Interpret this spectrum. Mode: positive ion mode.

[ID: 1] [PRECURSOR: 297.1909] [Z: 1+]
81.0705,5 C6H9+
83.0860,5 C6H11+
89.0601,78 C4H9O2+
95.0859,6 C7H11+
97.1015,4
102.1280,6
103.0756,100 C5H11O2+ loss of C8H18O5
104.0791,7
109.1014,4
133.0858,35
147.1013,17 C7H15O3+ loss of C6H14O4
177.1117,4 C8H17O4+ loss of C5H12O3
186.2214,64
297.1899,3 precursor
Annotation: Tentatively hexaethylene glycol monomethyl ether, COCCOCCOCCOCCOCCOCCO or a related isomer (C13H28O7, [M+H]+). (p = 0.52). Observed at 7.4 min.
Ranked candidates for C13H28O7 [M+H]+: 34% hexaethylene glycol monomethyl ether, COCCOCCOCCOCCOCCOCCO | 66% something else

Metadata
Organism or sample type: Homo sapiens
Acquired on: Q Exactive
Study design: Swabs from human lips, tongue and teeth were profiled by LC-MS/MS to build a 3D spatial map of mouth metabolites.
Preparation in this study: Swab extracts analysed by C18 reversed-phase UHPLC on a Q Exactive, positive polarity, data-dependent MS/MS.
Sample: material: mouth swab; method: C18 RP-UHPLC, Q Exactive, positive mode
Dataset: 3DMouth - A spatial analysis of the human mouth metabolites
Tags: Human, Swab, Mouth, Teeth
